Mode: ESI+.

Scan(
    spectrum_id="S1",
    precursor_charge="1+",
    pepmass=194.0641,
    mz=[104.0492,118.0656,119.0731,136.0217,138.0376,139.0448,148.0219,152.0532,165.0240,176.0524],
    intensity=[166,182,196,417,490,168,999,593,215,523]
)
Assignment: Ion formula probably C10H12NOS+. Estimated probability 0.78. Eluted at 9.4 min.
Structure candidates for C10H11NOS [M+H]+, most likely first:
4-ethyl-1,4-benzothiazin-3-one, CCN1C(=O)CSc2ccccc21: 15%
not listed: 85%
Peaks:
104.0492 C7H6N+
118.0656 C8H8N+
119.0731 C8H9N+•
136.0217 C7H6NS+
138.0376 C7H8NS+
139.0448 C7H9NS+•
148.0219 C8H6NS+
152.0532 C8H10NS+
165.0240 C8H7NOS+•
176.0524 C10H10NS+

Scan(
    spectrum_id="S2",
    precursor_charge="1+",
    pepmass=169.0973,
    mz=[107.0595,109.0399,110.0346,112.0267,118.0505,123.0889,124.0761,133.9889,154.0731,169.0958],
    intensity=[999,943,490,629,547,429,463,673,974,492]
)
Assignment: C8H13N2O2+; most likely C8H12N2O2 as [M+H]+. No structure assigned. Eluted at 2.6 min.

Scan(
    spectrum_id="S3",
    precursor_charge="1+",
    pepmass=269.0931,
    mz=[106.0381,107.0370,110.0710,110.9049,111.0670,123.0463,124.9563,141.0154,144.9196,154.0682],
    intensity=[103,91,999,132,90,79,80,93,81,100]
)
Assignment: C10H18N2NaO3S+; most likely C10H18N2O3S as [M+Na]+. No structure assigned. This ion alone may not settle the call. Estimated probability 0.89. Eluted at 3.8 min.
Peaks:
154.0682 C8H12NS+

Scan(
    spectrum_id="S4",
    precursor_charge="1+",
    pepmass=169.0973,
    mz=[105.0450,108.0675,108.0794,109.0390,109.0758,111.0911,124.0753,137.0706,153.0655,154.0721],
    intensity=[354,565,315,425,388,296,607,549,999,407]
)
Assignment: C8H13N2O2+; most likely C8H12N2O2 as [M+H]+. No structure assigned. Estimated probability 0.82. Eluted at 3.1 min.
Structure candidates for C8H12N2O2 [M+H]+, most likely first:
4,5-dimethoxybenzene-1,2-diamine, COc1cc(N)c(N)cc1OC: 12%
COc1cc(N)c(C)c(O)c1N (in silico): 6%
not listed: 82%
Peaks:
105.0450 C6H5N2+
108.0675 C6H8N2+•
109.0390 C5H5N2O+
109.0758 C6H9N2+
111.0911 C6H11N2+
124.0753 C7H10NO+
137.0706 C7H9N2O+
153.0655 C7H9N2O2+

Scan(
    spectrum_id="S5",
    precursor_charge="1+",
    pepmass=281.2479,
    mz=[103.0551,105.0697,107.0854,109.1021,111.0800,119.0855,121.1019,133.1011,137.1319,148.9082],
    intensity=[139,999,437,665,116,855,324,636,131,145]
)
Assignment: C18H33O2+; most likely C18H32O2 as [M+H]+. No structure assigned. Estimated probability 0.71. Eluted at 15.5 min.
Peaks:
103.0551 C8H7+
105.0697 C8H9+
107.0854 C8H11+
109.1021 C8H13+
111.0800 C7H11O+
119.0855 C9H11+
121.1019 C9H13+
133.1011 C10H13+
137.1319 C10H17+

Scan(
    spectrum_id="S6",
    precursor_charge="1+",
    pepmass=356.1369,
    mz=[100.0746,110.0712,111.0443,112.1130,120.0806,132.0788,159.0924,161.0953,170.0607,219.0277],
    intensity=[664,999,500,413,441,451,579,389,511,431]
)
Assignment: Low-mass fragments fit 120.0806 C8H10N+, 111.0443 C6H7O2+, 110.0712 C5H8N3+. Often a marker: 120.0806 (phenylalanine immonium), 110.0712 (histidine immonium); isomers are possible. No formula scored well. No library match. Eluted at 9.8 min.

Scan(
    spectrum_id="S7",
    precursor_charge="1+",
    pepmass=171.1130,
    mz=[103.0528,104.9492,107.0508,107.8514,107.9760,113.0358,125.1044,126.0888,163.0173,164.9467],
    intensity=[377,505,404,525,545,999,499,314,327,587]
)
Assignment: C8H15N2O2+; most likely C8H14N2O2 as [M+H]+. No structure assigned. Much of the strong signal is not assigned to this ion. Eluted at 5.3 min.

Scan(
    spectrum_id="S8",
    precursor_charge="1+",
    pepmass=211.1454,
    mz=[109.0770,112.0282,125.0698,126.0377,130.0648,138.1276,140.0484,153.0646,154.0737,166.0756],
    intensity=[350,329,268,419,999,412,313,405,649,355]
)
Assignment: Low-mass fragments fit 138.1276 C9H16N+. No formula scored well. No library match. Eluted at 8.1 min.

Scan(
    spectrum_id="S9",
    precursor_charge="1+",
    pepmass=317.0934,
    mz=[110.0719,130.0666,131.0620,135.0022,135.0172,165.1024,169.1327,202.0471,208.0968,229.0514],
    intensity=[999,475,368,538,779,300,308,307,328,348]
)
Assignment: Low-mass fragments fit 165.1024 C9H13N2O+. No formula scored well. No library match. Eluted at 5.9 min.

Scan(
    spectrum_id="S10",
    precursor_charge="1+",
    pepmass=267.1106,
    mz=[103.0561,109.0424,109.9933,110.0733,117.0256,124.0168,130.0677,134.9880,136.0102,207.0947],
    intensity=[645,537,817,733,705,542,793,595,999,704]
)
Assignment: Composition C14H16N2NaO2+; not identified further. This ion alone may not settle the call. Much of the strong signal is not assigned to this ion. Eluted at 7.6 min.

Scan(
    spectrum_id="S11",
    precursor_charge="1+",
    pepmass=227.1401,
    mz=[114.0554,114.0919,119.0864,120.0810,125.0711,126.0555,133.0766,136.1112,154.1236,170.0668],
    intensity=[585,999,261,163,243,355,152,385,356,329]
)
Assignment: Ion formula probably C11H19N2O3+. This spectrum alone may not be enough to confirm it. Estimated probability 0.54. Eluted at 5.7 min.
Peaks:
114.0554 C5H8NO2+
114.0919 C6H12NO+
119.0864 C9H11+
120.0810 C8H10N+
125.0711 C6H9N2O+
126.0555 C6H8NO2+
133.0766 C8H9N2+
136.1112 C9H14N+
154.1236 C9H16NO+

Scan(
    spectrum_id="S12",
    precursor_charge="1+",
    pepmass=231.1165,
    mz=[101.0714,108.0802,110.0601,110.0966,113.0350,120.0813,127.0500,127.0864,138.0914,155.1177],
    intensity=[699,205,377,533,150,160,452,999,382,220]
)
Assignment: Ion formula probably C10H19N2O2S+. This spectrum alone may not be enough to confirm it. Estimated probability 0.84. Eluted at 7.1 min.
Structure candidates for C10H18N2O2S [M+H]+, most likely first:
3-(2-methylsulfanylethyl)-6-propan-2-ylpiperazine-2,5-dione, CSCCC1NC(=O)C(C(C)C)NC1=O: 51%
not listed: 49%
Peaks:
101.0714 C4H9N2O+
108.0802 C7H10N+
110.0601 C6H8NO+
110.0966 C7H12N+
113.0350 C4H5N2O2+
120.0813 C8H10N+
127.0500 C5H7N2O2+
127.0864 C6H11N2O+
138.0914 C8H12NO+
155.1177 C8H15N2O+

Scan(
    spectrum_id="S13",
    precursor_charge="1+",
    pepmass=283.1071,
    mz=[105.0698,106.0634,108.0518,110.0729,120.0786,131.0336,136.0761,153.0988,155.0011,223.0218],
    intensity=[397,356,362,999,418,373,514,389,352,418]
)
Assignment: Low-mass fragments fit 136.0761 C8H10NO+, 105.0698 C8H9+. Often a marker: 136.0761 (tyrosine immonium); isomers are possible. No formula scored well. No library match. Eluted at 5.7 min.

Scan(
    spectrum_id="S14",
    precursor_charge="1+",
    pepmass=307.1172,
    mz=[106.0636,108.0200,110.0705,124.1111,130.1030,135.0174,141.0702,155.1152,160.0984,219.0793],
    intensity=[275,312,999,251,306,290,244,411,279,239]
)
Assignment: Low-mass fragments fit 141.0702 C11H9+. No formula scored well. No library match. Eluted at 5.3 min.

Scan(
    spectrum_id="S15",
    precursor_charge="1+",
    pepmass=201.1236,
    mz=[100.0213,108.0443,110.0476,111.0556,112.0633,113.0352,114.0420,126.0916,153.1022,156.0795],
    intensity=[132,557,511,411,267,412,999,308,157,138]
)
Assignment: Ion formula probably C9H17N2O3+. Estimated probability 0.83. Eluted at 3.9 min.
Peaks:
108.0443 C6H6NO+
110.0476 C5H6N2O+•
111.0556 C5H7N2O+
113.0352 C4H5N2O2+
126.0916 C7H12NO+
153.1022 C8H13N2O+

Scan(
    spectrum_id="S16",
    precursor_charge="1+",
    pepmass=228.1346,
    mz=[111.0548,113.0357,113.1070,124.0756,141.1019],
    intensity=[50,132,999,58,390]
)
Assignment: C10H18N3O3+; most likely C10H17N3O3 as [M+H]+. No structure assigned. Likely class: Carboxylic acids and derivatives. Estimated probability 0.75. Eluted at 4.6 min.
Structure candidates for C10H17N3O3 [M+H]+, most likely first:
CC(C)CC1NC(=O)C(CC(N)=O)NC1=O: 10%
Cordycedipeptide A, CCC(C)C1NC(=O)C(CC(N)=O)NC1=O: 8%
not listed: 82%
Peaks:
111.0548 C5H7N2O+
113.1070 C6H13N2+
124.0756 C7H10NO+
141.1019 C7H13N2O+

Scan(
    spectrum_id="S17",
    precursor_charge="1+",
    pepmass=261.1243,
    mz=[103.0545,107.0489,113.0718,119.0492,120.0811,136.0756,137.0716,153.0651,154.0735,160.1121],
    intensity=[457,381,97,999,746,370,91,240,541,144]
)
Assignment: [M+H]+ of C14H16N2O3; probably cyclo(tyrosyl-prolyl), O=C1NC(Cc2ccc(O)cc2)C(=O)N2CCCC12 or a near isomer. Estimated probability 0.76. Eluted at 7.7 min.
Structure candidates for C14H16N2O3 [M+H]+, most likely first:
cyclo(tyrosyl-prolyl), O=C1NC(Cc2ccc(O)cc2)C(=O)N2CCCC12: 49%
cyclo(-L-Phe-D-6-Hyp), O=C1C(Cc2ccccc2)N=C(O)C2(O)CCCN12: 14%
O=C1NC2CCCN(C2=O)C1Cc1ccc(O)cc1: 4%
cyclo(Phe-4-Hyp), O=C1C(Cc2ccccc2)N=C(O)C2CC(O)CN12: 4%
not listed: 29%
Peaks:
103.0545 C8H7+
107.0489 C7H7O+
113.0718 C5H9N2O+
119.0492 C8H7O+
120.0811 C8H10N+
136.0756 C8H10NO+
137.0716 C7H9N2O+
153.0651 C7H9N2O2+
154.0735 C7H10N2O2+•
160.1121 C11H14N+

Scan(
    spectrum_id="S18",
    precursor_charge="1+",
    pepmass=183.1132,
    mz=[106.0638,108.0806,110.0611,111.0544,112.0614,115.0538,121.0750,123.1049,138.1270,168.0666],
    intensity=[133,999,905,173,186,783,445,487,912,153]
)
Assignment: Precursor loses C2H5NO2 to 108.0806. Low-mass fragments fit 108.0806 C7H10N+. No formula scored well. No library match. Eluted at 7.2 min.

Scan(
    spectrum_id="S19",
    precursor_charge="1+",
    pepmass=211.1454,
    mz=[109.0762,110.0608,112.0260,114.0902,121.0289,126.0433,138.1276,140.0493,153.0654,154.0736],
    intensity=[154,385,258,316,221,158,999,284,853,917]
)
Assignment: [M+H]+ of C11H18N2O2; a weak lead is Cyclo(proline-leucine), CC(C)CC1NC(=O)C2CCCN2C1=O or something close to it. Likely class: Carboxylic acids and derivatives. Estimated probability 0.68. Eluted at 7.7 min.
Structure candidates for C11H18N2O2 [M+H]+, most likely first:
Cyclo(proline-leucine), CC(C)CC1NC(=O)C2CCCN2C1=O: 34%
not listed: 66%
Peaks:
109.0762 C6H9N2+
110.0608 C6H8NO+
112.0260 C4H4N2O2+•
126.0433 C5H6N2O2+•
138.1276 C9H16N+
153.0654 C7H9N2O2+
154.0736 C7H10N2O2+•

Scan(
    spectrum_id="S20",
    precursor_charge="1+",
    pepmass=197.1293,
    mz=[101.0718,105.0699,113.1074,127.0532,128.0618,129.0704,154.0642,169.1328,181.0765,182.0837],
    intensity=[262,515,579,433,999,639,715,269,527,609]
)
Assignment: Low-mass fragments fit 113.1074 C6H13N2+, 105.0699 C8H9+. No formula scored well. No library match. Eluted at 8.4 min.

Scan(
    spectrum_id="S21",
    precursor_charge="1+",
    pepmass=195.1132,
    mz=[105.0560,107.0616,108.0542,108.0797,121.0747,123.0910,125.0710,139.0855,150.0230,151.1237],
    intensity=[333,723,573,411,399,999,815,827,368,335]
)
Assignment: C10H15N2O2+; most likely C10H14N2O2 as [M+H]+. No structure assigned. Eluted at 4.7 min.

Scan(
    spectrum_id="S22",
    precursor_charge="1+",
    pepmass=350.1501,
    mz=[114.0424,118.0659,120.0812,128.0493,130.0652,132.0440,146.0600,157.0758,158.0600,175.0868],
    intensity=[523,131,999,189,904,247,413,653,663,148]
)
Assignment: [M+H]+ of C20H19N3O3; a weak lead is O=C1NC(Cc2ccccc2)C(=O)N2C1CC1(O)c3ccccc3NC21 or something close to it. Likely class: Indoles and derivatives. Estimated probability 0.51. Eluted at 9.6 min.
Structure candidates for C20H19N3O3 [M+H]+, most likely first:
O=C1NC(Cc2ccccc2)C(=O)N2C1CC1(O)c3ccccc3NC21: 42%
not listed: 58%
Peaks:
118.0659 C8H8N+
120.0812 C8H10N+
128.0493 C9H6N+
130.0652 C9H8N+
132.0440 C8H6NO+
146.0600 C9H8NO+
157.0758 C10H9N2+
158.0600 C10H8NO+
175.0868 C10H11N2O+

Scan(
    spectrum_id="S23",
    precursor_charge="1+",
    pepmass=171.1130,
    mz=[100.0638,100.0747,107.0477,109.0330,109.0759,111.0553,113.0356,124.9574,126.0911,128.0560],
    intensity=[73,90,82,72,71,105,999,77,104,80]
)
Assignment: Ion formula probably C8H15N2O2+. This spectrum alone may not be enough to confirm it. Estimated probability 0.84. Eluted at 4.8 min.
Structure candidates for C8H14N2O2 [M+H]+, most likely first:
3-methoxy-5-propan-2-yl-2,5-dihydro-1H-pyrazin-6-one, COC1=NC(C(C)C)C(=O)NC1: 7%
2-methyl-5-propan-2-yl-2,5-dihydropyrazine-3,6-diol, CC1N=C(O)C(C(C)C)N=C1O: 6%
not listed: 87%
Peaks:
109.0759 C6H9N2+
111.0553 C5H7N2O+
113.0356 C4H5N2O2+
126.0911 C7H12NO+

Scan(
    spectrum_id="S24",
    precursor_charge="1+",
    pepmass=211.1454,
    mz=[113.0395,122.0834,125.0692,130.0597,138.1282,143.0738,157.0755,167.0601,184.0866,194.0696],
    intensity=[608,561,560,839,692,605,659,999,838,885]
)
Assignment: Low-mass fragments fit 138.1282 C9H16N+. No formula scored well. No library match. Eluted at 10.0 min.

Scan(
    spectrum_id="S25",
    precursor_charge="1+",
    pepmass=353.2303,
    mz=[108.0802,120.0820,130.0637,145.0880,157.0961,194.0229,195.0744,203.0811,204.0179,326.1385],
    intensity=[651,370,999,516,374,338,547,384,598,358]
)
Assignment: No formula scored well. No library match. Eluted at 11.9 min.

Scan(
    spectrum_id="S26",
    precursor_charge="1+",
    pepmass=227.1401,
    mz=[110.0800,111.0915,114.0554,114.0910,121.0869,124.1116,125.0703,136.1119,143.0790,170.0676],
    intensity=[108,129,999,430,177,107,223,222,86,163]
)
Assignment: C11H19N2O3+; most likely C11H18N2O3 as [M+H]+. No structure assigned. Estimated probability 0.83. Eluted at 6.5 min.
Structure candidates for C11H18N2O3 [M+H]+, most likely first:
cyclo(L-Leu-L-4-Hyp), CC(C)CC1NC(=O)C2CC(O)CN2C1=O: 8%
CC(C)CC1NC(=O)C2C(O)CCN2C1=O: 5%
not listed: 87%
Peaks:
111.0915 C6H11N2+
114.0554 C5H8NO2+
114.0910 C6H12NO+
121.0869 C5H13O3+
124.1116 C8H14N+
125.0703 C6H9N2O+
136.1119 C9H14N+

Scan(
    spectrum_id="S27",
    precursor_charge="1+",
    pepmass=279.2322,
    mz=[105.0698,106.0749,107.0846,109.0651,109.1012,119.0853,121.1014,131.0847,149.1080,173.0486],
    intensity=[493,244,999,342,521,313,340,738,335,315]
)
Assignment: C18H31O2+; most likely C18H30O2 as [M+H]+. No structure assigned. Estimated probability 0.75. Eluted at 13.1 min.
Peaks:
105.0698 C8H9+
107.0846 C8H11+
109.0651 C7H9O+
109.1012 C8H13+
119.0853 C9H11+
121.1014 C9H13+
131.0847 C10H11+

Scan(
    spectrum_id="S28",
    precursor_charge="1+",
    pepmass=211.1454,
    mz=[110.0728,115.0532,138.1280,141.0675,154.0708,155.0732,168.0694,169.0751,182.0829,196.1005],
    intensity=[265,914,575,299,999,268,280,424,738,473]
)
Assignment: Low-mass fragments fit 138.1280 C9H16N+. No formula scored well. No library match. Eluted at 8.8 min.

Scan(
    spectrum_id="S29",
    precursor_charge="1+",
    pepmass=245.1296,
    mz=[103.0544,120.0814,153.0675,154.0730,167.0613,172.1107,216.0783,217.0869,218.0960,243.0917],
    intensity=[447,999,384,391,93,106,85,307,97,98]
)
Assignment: [M+H]+ of C14H16N2O2; probably cyclo(L-Phe-D-Pro), O=C1NC(Cc2ccccc2)C(=O)N2CCCC12 or a near isomer. Likely class: Carboxylic acids and derivatives. A better scan would help confirm this. Estimated probability 0.78. Eluted at 10.3 min.
Structure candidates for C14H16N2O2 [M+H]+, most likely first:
cyclo(L-Phe-D-Pro), O=C1NC(Cc2ccccc2)C(=O)N2CCCC12: 78%
not listed: 22%
Peaks:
103.0544 C8H7+
120.0814 C8H10N+
154.0730 C7H10N2O2+•
167.0613 C11H7N2+

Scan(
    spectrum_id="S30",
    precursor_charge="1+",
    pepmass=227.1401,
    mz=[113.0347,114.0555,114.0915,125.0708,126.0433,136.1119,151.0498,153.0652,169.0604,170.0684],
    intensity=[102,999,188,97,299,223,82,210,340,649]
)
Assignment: [M+H]+ of C11H18N2O3; a weak lead is cyclo(L-Leu-L-4-Hyp), CC(C)CC1NC(=O)C2CC(O)CN2C1=O or something close to it. Estimated probability 0.50. Eluted at 6.0 min.
Structure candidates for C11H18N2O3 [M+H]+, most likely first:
cyclo(L-Leu-L-4-Hyp), CC(C)CC1NC(=O)C2CC(O)CN2C1=O: 9%
CC(C)CC1NC(=O)C2C(O)CCN2C1=O: 5%
not listed: 86%
Peaks:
113.0347 C4H5N2O2+
114.0555 C5H8NO2+
114.0915 C6H12NO+
125.0708 C6H9N2O+
126.0433 C5H6N2O2+•
136.1119 C9H14N+
153.0652 C7H9N2O2+
169.0604 C7H9N2O3+
170.0684 C7H10N2O3+•

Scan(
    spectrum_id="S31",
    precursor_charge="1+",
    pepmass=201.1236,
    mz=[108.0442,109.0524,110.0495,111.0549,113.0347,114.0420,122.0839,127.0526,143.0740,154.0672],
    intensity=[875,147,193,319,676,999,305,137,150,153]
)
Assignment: Ion formula probably C9H17N2O3+. Estimated probability 0.83. Eluted at 5.3 min.
Peaks:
108.0442 C6H6NO+
109.0524 C6H7NO+•
111.0549 C5H7N2O+
113.0347 C4H5N2O2+
122.0839 C7H10N2+•

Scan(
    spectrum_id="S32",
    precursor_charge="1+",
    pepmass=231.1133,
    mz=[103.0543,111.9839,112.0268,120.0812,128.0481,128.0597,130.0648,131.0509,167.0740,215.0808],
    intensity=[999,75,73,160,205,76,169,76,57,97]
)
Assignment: C13H15N2O2+; most likely C13H14N2O2 as [M+H]+. No structure assigned. Estimated probability 0.90. Eluted at 8.6 min.
Peaks:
103.0543 C8H7+
120.0812 C8H10N+
130.0648 C9H8N+
215.0808 C12H11N2O2+

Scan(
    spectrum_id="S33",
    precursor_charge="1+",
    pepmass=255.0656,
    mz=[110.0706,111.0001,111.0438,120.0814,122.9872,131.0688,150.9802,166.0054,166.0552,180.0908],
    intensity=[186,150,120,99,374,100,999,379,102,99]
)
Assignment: No formula scored well. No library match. Eluted at 5.0 min.

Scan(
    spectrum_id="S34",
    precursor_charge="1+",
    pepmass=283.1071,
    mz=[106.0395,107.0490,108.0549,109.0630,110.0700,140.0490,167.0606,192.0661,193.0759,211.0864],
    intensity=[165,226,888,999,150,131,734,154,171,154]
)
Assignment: Low-mass fragments fit 107.0490 C7H7O+, 106.0395 C5H4N3+. No formula scored well. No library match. Eluted at 6.6 min.

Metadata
Source given for the study: Environmental
MS platform: Agilent 6545 LC/Q-TOF
This injection: treatment: Betamethasone; medium: GAM medium
Study: Drug metabolism by the human gut microbiome
